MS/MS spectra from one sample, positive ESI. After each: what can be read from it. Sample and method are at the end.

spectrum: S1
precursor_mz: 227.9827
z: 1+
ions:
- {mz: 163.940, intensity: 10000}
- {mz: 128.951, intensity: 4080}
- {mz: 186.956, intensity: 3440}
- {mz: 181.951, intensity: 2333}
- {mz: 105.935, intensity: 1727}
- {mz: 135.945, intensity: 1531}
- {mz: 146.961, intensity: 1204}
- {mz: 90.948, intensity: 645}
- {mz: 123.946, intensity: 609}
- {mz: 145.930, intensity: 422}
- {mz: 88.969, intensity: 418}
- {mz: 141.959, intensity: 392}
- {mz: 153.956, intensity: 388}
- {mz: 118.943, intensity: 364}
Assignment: Reads as inorganic or metal-containing ion. Confidence 0.80. Elutes at 5.4 min.

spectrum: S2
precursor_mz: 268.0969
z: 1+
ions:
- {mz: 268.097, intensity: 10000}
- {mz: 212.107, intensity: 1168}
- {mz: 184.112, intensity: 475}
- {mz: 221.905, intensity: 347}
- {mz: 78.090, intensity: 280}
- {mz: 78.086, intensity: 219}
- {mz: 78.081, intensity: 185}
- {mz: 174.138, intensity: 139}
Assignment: The ion is C16H14NO3+. This scan alone may not settle the call. Confidence 0.98. Elutes at 5.4 min.
Fragment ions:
184.112 = C13H14N+
212.107 = C14H14NO+
268.097 = precursor
Structure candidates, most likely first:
Coumarin 343, O=C(O)c1cc2cc3c4c(c2oc1=O)CCCN4CCC3 as [M+H-H2O]+ (30%)
1-(4-methoxyphenyl)-4-phenylazetidine-2,3-dione, COc1ccc(N2C(=O)C(=O)C2c2ccccc2)cc1 as [M+H]+ (3%)
none of these (67%)

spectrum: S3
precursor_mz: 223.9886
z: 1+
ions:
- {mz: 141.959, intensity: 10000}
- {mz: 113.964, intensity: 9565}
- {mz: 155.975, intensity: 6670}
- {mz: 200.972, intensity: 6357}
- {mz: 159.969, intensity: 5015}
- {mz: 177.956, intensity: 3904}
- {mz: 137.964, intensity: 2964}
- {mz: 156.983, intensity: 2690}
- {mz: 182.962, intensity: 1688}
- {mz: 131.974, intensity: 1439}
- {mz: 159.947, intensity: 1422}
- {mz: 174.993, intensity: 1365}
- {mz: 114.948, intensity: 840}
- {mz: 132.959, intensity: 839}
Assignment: Reads as inorganic or metal-containing ion. Confidence 0.80. Elutes at 5.4 min.

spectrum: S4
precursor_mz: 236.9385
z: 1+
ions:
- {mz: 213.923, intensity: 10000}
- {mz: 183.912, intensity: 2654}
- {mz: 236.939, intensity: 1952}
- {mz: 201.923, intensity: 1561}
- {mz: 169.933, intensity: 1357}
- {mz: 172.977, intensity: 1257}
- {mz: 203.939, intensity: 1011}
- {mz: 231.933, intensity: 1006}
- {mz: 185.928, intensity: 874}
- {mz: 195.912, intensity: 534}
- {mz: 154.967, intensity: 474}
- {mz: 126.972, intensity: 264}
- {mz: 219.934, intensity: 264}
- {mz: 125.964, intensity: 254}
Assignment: Reads as inorganic or metal-containing ion. Confidence 0.80. Elutes at 5.4 min.

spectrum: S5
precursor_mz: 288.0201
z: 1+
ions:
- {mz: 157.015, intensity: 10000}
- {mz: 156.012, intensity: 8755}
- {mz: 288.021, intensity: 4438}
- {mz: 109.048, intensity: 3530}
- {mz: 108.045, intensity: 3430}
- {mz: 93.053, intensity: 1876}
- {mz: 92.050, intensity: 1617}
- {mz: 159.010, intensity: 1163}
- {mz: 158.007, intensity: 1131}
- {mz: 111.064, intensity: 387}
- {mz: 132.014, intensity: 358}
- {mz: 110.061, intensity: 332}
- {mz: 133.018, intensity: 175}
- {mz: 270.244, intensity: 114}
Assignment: The ion is C10H11ClN3O3S+. Confidence 0.92. Elutes at 5.5 min.
Fragment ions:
92.050 = C6H6N+
108.045 = C6H6NO+
156.012 = C6H6NO2S+
159.010 = C6H7O3S+
288.021 = precursor

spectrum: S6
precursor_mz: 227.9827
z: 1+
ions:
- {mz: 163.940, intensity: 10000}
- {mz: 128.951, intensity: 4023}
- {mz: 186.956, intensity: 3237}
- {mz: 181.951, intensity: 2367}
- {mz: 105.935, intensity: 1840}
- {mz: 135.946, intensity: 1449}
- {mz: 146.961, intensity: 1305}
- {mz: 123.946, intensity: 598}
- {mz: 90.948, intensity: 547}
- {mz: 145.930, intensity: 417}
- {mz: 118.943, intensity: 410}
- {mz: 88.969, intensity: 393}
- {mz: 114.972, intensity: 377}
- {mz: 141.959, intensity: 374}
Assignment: Reads as inorganic or metal-containing ion. Confidence 0.80. Elutes at 5.5 min.

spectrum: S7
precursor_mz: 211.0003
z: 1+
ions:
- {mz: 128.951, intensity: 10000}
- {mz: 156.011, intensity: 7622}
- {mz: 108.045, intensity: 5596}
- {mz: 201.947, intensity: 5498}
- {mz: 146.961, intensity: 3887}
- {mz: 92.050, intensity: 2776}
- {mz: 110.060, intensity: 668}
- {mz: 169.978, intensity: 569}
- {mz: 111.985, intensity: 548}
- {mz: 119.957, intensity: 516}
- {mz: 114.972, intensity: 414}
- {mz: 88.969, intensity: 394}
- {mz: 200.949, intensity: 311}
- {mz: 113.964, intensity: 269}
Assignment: No confident formula. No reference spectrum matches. Elutes at 5.5 min.

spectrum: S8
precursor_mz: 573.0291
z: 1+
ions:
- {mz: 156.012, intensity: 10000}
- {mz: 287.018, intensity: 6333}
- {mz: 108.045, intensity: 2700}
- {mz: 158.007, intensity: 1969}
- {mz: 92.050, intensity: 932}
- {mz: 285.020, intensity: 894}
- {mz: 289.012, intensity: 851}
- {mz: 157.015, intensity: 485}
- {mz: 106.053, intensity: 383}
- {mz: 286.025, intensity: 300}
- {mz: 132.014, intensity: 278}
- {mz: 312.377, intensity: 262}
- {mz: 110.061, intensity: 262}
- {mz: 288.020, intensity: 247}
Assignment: The ion at 287.018 would be the monomer if this is a proton-bound dimer. No confident formula. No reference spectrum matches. Elutes at 5.5 min.

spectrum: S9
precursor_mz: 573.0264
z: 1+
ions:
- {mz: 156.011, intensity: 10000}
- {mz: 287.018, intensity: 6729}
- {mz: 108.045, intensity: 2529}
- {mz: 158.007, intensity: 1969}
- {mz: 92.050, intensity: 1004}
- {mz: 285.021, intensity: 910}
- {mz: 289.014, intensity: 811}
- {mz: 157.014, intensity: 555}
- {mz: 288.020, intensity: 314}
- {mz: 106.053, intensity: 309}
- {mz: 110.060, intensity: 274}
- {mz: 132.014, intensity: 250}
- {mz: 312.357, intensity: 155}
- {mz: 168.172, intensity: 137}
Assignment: The ion at 287.018 would be the monomer if this is a proton-bound dimer. No confident formula. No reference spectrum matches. Elutes at 5.5 min.

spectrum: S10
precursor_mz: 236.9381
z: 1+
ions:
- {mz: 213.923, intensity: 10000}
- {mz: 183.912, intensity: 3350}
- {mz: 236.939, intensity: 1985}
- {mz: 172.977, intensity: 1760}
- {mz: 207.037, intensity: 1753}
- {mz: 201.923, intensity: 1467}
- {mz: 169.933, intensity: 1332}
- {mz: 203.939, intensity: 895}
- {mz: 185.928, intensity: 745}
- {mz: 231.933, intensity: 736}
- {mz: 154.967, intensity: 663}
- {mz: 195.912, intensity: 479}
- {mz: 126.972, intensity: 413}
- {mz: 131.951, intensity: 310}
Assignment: Reads as inorganic or metal-containing ion. Confidence 0.80. Elutes at 5.6 min.

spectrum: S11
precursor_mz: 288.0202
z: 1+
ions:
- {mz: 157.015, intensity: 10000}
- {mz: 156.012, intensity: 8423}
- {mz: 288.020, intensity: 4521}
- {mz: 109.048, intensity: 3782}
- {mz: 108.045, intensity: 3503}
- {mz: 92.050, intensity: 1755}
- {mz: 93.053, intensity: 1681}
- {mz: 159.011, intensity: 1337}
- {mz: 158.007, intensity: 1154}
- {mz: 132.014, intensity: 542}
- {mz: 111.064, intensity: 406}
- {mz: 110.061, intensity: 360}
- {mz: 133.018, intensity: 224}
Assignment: The ion is C10H11ClN3O3S+. Confidence 0.94. Elutes at 5.7 min.
Fragment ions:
92.050 = C6H6N+
108.045 = C6H6NO+
156.012 = C6H6NO2S+
159.011 = C6H7O3S+
288.020 = precursor

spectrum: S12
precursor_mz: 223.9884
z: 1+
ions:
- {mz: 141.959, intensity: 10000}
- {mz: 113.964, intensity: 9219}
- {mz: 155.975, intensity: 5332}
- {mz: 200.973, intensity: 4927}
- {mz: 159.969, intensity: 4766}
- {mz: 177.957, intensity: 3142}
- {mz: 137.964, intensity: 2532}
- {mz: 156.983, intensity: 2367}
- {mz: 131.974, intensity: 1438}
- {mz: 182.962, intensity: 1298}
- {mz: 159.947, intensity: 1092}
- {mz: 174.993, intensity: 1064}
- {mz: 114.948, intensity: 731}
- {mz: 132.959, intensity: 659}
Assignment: Reads as inorganic or metal-containing ion. Confidence 0.80. Elutes at 5.7 min.

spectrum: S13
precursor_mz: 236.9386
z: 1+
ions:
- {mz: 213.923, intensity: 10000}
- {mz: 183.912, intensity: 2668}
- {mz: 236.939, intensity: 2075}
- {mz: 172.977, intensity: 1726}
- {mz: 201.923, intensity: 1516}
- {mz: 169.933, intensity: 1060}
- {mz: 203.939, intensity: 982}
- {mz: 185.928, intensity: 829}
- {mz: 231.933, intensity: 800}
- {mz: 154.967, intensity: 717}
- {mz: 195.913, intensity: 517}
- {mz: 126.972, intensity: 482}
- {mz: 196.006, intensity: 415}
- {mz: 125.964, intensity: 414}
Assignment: Reads as inorganic or metal-containing ion. Confidence 0.80. Elutes at 5.7 min.

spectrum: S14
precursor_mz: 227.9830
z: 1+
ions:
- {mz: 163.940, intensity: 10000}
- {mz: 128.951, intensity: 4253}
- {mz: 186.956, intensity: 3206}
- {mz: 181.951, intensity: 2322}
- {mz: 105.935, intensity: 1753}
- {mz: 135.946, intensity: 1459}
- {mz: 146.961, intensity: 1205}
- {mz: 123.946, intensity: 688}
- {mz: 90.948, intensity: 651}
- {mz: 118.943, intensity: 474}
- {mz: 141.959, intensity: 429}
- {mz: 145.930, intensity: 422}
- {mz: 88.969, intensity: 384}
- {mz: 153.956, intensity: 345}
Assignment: Reads as inorganic or metal-containing ion. Confidence 0.80. Elutes at 5.7 min.

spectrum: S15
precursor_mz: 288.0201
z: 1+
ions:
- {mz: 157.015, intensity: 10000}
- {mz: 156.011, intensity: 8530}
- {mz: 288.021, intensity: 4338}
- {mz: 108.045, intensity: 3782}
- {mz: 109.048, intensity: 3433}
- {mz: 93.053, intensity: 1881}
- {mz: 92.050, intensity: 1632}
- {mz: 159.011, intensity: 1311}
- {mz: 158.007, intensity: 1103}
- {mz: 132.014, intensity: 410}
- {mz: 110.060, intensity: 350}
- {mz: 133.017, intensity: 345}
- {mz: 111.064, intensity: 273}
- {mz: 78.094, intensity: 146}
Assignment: The ion is C10H11ClN3O3S+. Confidence 0.92. Elutes at 5.7 min.
Fragment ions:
92.050 = C6H6N+
108.045 = C6H6NO+
156.011 = C6H6NO2S+
159.011 = C6H7O3S+
288.021 = precursor

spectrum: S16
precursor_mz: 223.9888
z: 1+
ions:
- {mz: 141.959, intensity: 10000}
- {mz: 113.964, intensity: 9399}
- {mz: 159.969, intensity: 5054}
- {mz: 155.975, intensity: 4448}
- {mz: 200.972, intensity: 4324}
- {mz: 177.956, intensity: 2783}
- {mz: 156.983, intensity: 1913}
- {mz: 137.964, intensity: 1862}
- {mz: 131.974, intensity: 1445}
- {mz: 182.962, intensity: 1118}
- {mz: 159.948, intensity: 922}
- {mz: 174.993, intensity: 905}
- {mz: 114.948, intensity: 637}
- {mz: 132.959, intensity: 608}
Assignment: Reads as inorganic or metal-containing ion. Confidence 0.80. Elutes at 5.8 min.

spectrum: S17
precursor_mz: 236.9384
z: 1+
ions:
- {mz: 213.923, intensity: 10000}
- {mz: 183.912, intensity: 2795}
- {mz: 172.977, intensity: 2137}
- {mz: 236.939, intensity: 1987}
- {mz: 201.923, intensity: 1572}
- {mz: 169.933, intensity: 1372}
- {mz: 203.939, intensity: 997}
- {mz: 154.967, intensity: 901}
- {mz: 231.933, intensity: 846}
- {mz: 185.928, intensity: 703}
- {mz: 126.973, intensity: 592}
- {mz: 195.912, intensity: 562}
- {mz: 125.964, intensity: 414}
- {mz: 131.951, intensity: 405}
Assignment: Reads as inorganic or metal-containing ion. Confidence 0.80. Elutes at 5.8 min.

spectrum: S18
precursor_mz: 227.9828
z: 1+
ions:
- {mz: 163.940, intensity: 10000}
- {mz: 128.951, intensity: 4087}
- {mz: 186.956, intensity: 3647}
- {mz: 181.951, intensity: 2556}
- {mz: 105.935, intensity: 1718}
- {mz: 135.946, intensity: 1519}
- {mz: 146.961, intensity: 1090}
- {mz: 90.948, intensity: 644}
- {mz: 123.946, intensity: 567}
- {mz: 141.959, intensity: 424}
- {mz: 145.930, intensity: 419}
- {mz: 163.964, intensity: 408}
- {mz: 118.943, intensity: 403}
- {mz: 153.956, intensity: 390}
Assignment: Reads as inorganic or metal-containing ion. Confidence 0.80. Elutes at 5.8 min.

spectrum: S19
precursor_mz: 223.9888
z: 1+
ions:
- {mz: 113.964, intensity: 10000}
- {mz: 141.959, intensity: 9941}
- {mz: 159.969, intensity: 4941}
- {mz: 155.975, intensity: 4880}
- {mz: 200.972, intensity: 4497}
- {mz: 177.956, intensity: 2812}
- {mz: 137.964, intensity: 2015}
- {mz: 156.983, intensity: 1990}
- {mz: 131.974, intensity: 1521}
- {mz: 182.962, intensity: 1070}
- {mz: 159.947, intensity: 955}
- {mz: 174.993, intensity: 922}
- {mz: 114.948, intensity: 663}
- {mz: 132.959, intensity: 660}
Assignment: Reads as inorganic or metal-containing ion. Confidence 0.80. Elutes at 5.9 min.

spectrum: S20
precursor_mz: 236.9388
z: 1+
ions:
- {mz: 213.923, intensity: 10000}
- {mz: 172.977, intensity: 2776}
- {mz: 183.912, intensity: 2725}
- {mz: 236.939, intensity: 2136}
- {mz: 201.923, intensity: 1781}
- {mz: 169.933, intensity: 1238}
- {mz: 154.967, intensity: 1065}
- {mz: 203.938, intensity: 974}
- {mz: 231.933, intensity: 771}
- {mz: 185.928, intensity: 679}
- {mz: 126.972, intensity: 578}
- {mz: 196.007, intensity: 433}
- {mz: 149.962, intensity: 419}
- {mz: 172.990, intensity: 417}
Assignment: Reads as inorganic or metal-containing ion. Confidence 0.80. Elutes at 5.9 min.

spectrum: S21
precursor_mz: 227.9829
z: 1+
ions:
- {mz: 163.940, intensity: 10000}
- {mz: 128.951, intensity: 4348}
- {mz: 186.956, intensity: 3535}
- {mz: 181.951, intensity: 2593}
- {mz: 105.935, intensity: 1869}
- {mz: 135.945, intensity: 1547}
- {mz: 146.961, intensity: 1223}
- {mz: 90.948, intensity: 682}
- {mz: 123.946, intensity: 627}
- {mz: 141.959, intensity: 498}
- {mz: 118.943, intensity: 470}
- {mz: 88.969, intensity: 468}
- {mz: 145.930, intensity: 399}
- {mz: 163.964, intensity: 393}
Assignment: Reads as inorganic or metal-containing ion. Confidence 0.80. Elutes at 5.9 min.

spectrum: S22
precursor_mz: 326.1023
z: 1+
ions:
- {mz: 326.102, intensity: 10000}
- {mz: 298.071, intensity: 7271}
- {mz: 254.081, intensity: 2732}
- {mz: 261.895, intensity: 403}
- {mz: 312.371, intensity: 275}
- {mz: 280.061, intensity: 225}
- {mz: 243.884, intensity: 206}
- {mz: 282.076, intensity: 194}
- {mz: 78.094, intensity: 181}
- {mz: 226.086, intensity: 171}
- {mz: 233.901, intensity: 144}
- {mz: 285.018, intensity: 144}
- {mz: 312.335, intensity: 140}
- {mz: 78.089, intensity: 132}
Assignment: Precursor loses C2H4 to 298.071. Candidate ion formulas, none certain: C18H16NO5+ (49% of fragment height). If right, neutral C18H15NO5, [M+H]+. If C18H16NO5+: fragment formulas: 298.071 C16H12NO5+, 254.081 C15H12NO3+. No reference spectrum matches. Elutes at 5.9 min.

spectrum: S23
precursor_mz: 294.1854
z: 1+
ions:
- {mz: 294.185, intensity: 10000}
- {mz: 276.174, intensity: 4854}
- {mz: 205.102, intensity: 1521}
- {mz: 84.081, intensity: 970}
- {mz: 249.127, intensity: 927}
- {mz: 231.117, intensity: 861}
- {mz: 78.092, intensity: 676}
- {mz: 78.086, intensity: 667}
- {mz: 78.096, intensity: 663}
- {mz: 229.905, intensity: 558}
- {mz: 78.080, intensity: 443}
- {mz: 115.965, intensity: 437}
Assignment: Likely formula C20H23NO ([M+H]+, ion C20H24NO+). This scan alone may not settle the call. Confidence 0.88. Elutes at 5.9 min.
Fragment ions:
84.081 = C5H10N+
205.102 = C16H13+
231.117 = C18H15+
276.174 = C20H22N+
294.185 = precursor
Structure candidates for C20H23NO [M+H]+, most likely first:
E-10-Hydroxyamitriptyline, CN(C)CCC=C1c2ccccc2CC(O)c2ccccc21 (33%)
Quifenadine, OC(c1ccccc1)(c1ccccc1)C1CN2CCC1CC2 (12%)
CN(C)CCCC1(O)c2ccccc2C=Cc2ccccc21 (5%)
2-(diethylamino)-1-phenanthren-1-ylethanol, CCN(CC)CC(O)c1cccc2c1ccc1ccccc12 (3%)
none of these (47%)

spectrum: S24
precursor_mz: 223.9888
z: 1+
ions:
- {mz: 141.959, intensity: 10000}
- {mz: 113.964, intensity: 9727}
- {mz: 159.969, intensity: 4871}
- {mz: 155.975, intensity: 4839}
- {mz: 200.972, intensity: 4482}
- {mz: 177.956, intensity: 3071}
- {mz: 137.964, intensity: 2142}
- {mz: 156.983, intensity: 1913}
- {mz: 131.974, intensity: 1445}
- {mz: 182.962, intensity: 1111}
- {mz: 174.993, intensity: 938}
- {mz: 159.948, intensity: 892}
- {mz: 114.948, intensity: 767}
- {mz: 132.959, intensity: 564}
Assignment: Reads as inorganic or metal-containing ion. Confidence 0.80. Elutes at 6.0 min.

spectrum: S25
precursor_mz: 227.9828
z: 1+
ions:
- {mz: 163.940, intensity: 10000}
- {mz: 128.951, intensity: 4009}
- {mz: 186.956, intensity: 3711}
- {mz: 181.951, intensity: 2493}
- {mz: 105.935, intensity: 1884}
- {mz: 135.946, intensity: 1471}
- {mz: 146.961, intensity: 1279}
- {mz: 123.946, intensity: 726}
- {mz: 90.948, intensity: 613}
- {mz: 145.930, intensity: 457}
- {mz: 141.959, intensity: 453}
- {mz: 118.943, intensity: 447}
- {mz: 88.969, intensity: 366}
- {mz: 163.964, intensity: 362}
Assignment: Reads as inorganic or metal-containing ion. Confidence 0.80. Elutes at 6.0 min.

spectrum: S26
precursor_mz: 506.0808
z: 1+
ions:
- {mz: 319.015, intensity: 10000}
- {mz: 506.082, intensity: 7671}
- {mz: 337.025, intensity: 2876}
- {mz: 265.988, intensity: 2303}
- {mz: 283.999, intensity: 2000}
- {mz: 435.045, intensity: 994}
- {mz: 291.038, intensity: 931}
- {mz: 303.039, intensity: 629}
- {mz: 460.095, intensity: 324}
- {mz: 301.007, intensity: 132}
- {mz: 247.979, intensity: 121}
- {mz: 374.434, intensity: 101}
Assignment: Candidate ion formulas, none certain: C23H21N3NaO5S2+ (97% of fragment height). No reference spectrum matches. Elutes at 6.0 min.

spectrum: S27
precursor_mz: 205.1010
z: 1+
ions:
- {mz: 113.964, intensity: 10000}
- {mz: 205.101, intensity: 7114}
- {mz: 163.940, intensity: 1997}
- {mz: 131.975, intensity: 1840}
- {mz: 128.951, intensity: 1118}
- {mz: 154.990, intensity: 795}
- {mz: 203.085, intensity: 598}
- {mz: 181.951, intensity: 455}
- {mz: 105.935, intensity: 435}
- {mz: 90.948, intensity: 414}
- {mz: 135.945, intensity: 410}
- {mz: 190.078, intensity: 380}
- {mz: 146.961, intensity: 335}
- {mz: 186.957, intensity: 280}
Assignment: Ion formula probably C16H13+. May be an in-source fragment. Much of the strong signal is not assigned to this ion. Elutes at 6.0 min.

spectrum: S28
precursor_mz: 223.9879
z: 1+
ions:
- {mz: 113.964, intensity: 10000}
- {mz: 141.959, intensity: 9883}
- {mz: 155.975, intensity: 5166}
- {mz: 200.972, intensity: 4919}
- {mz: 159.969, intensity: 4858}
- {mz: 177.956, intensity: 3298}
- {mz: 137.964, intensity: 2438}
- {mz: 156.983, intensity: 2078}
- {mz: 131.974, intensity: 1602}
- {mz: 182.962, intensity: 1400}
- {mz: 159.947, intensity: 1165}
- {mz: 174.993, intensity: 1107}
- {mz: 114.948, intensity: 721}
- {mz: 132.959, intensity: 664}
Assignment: Reads as inorganic or metal-containing ion. Confidence 0.80. Elutes at 6.2 min.

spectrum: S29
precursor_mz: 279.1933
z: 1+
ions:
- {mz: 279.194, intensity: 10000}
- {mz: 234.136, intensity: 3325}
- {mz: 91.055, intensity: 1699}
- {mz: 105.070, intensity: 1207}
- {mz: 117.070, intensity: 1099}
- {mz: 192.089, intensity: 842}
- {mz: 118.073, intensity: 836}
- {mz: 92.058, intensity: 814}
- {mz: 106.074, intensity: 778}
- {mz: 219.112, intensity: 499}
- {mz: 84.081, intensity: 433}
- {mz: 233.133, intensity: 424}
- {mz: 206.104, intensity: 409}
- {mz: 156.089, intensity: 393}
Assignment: Ion formula probably C20H24N+. What was isolated is the M+1 isotope of that ion. Elutes at 6.2 min.

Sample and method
Acquired on: Q Exactive
This injection: run type: pooled QC
Title: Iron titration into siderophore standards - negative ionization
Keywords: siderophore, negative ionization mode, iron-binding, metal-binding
